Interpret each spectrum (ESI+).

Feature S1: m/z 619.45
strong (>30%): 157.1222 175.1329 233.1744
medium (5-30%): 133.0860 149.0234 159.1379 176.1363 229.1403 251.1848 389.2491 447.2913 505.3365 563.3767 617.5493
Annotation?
No formula scored well. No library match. Retention time: 64.0 min.

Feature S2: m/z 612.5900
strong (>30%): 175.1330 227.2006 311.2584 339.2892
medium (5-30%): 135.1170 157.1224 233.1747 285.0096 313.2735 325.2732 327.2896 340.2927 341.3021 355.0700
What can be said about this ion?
Fragments with one fitting formula: 135.1170 C10H15+. No formula scored well. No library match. Retention time: 64.0 min.

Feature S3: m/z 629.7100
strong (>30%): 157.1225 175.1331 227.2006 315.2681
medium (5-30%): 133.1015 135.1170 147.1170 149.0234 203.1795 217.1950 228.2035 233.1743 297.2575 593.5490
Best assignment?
Fragments with one fitting formula: 147.1170 C11H15+, 135.1170 C10H15+. No formula scored well. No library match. Retention time: 64.0 min.

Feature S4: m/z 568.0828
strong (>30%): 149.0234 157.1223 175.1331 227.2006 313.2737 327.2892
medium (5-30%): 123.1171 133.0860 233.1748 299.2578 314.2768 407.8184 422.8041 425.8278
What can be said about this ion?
Fragments with one fitting formula: 123.1171 C9H15+. No formula scored well. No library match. Retention time: 64.0 min.

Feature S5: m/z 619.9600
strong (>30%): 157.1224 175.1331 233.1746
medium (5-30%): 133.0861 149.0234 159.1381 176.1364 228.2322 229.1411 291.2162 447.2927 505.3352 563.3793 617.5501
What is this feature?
No formula scored well. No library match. Retention time: 64.0 min.

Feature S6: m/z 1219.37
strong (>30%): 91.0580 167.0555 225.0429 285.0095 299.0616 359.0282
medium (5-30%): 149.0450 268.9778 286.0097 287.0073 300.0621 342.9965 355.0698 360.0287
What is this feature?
Reads as siloxane background ion. Estimated probability 0.95. Retention time: 64.0 min.

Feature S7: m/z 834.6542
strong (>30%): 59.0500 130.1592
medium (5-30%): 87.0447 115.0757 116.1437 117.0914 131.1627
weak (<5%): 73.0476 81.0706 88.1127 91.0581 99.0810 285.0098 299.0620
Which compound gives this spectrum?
Fragments with one fitting formula: 130.1592 C8H20N+, 117.0914 C6H13O2+, 116.1437 C7H18N+, 115.0757 C6H11O2+, 87.0447 C4H7O2+, 59.0500 C3H7O+. No formula scored well. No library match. Retention time: 64.0 min.

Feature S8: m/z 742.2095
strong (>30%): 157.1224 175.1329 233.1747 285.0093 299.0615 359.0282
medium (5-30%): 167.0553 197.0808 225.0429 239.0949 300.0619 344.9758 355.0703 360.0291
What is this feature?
Reads as siloxane background ion. Estimated probability 0.95. Retention time: 64.0 min.

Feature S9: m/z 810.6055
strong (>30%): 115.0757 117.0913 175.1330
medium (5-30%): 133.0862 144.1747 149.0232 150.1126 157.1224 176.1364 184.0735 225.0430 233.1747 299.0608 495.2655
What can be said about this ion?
Fragments with one fitting formula: 150.1126 C6H16NO3+, 117.0913 C6H13O2+, 115.0757 C6H11O2+. No formula scored well. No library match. Retention time: 64.0 min.

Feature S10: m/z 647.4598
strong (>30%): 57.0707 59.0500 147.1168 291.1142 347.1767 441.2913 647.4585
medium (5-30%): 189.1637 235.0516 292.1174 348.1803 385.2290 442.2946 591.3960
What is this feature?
Fragments with one fitting formula: 59.0500 C3H7O+. No formula scored well. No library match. Retention time: 64.1 min.

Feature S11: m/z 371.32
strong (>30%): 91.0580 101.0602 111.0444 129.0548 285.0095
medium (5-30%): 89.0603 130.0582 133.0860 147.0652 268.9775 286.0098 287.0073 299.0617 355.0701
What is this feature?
Reads as siloxane background ion. A better scan would help confirm this. Estimated probability 0.93. Retention time: 64.1 min.

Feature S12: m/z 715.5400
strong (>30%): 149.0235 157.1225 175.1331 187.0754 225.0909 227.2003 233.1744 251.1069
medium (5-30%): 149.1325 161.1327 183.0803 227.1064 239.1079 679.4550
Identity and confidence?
Fragments with one fitting formula: 161.1327 C12H17+, 149.1325 C11H17+. No formula scored well. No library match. Retention time: 64.1 min.

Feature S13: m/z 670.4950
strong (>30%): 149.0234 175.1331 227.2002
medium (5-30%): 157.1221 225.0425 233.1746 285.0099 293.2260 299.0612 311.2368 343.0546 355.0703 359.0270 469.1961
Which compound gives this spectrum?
No formula scored well. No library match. Retention time: 64.1 min.

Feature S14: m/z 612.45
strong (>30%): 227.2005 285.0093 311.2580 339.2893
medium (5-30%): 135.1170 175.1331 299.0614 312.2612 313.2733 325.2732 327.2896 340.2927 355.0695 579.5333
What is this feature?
Fragments with one fitting formula: 135.1170 C10H15+. No formula scored well. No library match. Retention time: 64.1 min.

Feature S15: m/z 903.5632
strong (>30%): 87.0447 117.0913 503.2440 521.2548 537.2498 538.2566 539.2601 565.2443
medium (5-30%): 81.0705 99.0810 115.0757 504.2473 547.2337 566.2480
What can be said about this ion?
Fragments with one fitting formula: 117.0913 C6H13O2+, 115.0757 C6H11O2+, 99.0810 C6H11O+, 87.0447 C4H7O2+, 81.0705 C6H9+. No formula scored well. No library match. Retention time: 64.1 min.

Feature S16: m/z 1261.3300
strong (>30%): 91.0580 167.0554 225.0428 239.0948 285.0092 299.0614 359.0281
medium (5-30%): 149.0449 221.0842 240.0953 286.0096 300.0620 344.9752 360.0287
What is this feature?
Reads as siloxane background ion. Estimated probability 0.95. Retention time: 64.1 min.

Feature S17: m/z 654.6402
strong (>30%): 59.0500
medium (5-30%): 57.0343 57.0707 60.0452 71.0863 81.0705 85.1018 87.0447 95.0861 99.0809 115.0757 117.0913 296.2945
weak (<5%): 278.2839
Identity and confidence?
Fragments with one fitting formula: 117.0913 C6H13O2+, 115.0757 C6H11O2+, 99.0809 C6H11O+, 95.0861 C7H11+, 87.0447 C4H7O2+, 85.1018 C6H13+, 81.0705 C6H9+, 71.0863 C5H11+, 60.0452 C2H6NO+, 59.0500 C3H7O+, 57.0707 C4H9+, 57.0343 C3H5O+. No formula scored well. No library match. Retention time: 64.1 min.

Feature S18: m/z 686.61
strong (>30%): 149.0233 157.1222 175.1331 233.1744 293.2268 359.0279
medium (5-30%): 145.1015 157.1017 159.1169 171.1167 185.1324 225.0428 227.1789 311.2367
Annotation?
Fragments with one fitting formula: 157.1017 C12H13+, 145.1015 C11H13+. No formula scored well. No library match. Retention time: 64.1 min.

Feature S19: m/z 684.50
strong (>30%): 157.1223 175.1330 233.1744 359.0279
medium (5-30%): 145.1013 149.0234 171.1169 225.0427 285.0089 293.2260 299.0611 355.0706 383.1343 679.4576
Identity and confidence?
Fragments with one fitting formula: 145.1013 C11H13+. No formula scored well. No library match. Retention time: 64.1 min.

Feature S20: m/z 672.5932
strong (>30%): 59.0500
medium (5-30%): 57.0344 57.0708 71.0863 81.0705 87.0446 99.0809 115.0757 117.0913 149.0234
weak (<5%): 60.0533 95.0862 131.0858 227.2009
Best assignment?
Fragments with one fitting formula: 117.0913 C6H13O2+, 115.0757 C6H11O2+, 99.0809 C6H11O+, 87.0446 C4H7O2+, 81.0705 C6H9+, 71.0863 C5H11+, 59.0500 C3H7O+. No formula scored well. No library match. Retention time: 64.1 min.

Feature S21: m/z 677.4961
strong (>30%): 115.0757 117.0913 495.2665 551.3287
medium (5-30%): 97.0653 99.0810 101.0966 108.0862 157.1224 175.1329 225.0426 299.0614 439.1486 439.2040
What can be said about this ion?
Fragments with one fitting formula: 117.0913 C6H13O2+, 115.0757 C6H11O2+, 101.0966 C6H13O+, 99.0810 C6H11O+, 97.0653 C6H9O+. No formula scored well. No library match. Retention time: 64.1 min.

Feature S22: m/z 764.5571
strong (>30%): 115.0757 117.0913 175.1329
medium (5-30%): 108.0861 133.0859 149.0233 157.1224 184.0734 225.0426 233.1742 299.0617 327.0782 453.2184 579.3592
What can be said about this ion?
Fragments with one fitting formula: 117.0913 C6H13O2+, 115.0757 C6H11O2+. No formula scored well. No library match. Retention time: 64.2 min.

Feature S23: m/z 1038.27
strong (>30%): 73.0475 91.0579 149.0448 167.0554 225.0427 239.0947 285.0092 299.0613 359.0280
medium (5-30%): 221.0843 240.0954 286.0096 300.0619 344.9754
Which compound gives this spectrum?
Reads as siloxane background ion. Estimated probability 0.95. Retention time: 64.2 min.

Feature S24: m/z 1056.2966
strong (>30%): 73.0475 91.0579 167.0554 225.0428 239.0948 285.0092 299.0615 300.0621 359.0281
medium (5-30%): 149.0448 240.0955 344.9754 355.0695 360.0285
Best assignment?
Reads as siloxane background ion. Estimated probability 0.95. Retention time: 64.2 min.

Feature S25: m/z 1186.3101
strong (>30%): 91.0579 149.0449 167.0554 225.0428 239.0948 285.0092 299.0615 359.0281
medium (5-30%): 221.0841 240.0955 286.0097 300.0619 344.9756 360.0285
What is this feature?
Reads as siloxane background ion. Estimated probability 0.95. Retention time: 64.2 min.

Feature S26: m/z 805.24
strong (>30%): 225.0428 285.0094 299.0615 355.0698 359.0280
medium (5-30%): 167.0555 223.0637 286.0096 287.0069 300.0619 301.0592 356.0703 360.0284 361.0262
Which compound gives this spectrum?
Reads as siloxane background ion. Estimated probability 0.95. Retention time: 64.2 min.

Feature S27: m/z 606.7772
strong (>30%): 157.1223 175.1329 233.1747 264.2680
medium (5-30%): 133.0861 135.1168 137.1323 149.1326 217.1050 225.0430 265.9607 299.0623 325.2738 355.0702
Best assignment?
Fragments with one fitting formula: 149.1326 C11H17+, 135.1168 C10H15+. No formula scored well. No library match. Retention time: 64.2 min.

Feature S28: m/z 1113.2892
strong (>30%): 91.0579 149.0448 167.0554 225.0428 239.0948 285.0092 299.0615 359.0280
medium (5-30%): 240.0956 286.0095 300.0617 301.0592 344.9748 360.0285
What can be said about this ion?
Reads as siloxane background ion. Estimated probability 0.95. Retention time: 64.2 min.

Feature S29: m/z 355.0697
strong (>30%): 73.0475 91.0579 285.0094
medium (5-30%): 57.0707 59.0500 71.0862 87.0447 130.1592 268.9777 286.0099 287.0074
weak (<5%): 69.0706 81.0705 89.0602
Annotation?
Reads as siloxane background ion. Estimated probability 0.95. Retention time: 64.2 min.

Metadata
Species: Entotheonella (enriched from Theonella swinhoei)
Acquired on: Q Exactive
Project: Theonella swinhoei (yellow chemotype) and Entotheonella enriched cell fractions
